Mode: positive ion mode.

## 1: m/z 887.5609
146.983 12
184.076 14
266.880 11
270.248 11
341.304 32 C21H41O3+
361.272 18 C23H37O3+
387.195 10
406.226 11
625.530 13
627.535 100 C41H71O4+
628.543 31 C41H72O4+•
756.569 13 C43H81O8P+•
772.504 15
885.534 12
Annotation: Ion C47H84O13P+, likely [M+H]+ of C47H83O13P; structure open. Likely class: Glycerophospholipids. Eluted at 97 s.

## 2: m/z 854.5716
110.105 8
144.089 8
164.990 9
184.073 100
184.104 10
238.173 10
305.978 19
551.493 9
577.517 13
756.549 12
769.491 9
797.507 12 C45H75NaO8P+ (C3H7N lost)
797.621 10
854.579 12
Annotation: Tentative composition C48H82NNaO8P+. This ion alone may not settle the call. Eluted at 144 s.

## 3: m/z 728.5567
109.102 15 C8H13+
121.103 16
142.025 26
161.135 18
173.132 16 C13H17+
184.073 60
218.988 18
337.274 100 C21H37O3+
337.349 15
339.291 27
340.289 19
545.446 20 C34H59NO4+•
563.536 16 C37H71O3+
590.586 15 C39H76NO2+
Annotation: Tentative composition C41H79NO7P+. Likely class: Glycerophospholipids. Eluted at 196 s.

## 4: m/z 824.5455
184.074 100
184.101 18
200.954 7
246.941 8
263.082 7 C14H16O3P+
264.967 8
282.254 8
307.072 8 C15H16O5P+
325.084 10
381.142 9
753.593 8
756.545 9
757.555 9
822.639 11
Annotation: Tentative composition C45H79NO10P+. Likely class: Glycerophospholipids. Eluted at 211 s.

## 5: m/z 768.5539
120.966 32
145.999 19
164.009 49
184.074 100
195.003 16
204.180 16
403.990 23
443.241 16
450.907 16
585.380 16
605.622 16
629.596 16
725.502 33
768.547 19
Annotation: Tentative composition C43H79NO8P+. This spectrum alone may not be enough to confirm it. Eluted at 226 s.

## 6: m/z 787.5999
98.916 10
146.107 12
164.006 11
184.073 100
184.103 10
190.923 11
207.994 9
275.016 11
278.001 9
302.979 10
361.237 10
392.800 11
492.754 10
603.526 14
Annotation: Tentative composition C44H85NO8P+. The selected precursor is its M+1 isotope peak. Eluted at 239 s.

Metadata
Acquired on: maXis
This injection: run type: blank; method: C18 reversed-phase, positive ESI, maXis qTOF
Title: Cross Sectional CF Sputum Samples
MassIVE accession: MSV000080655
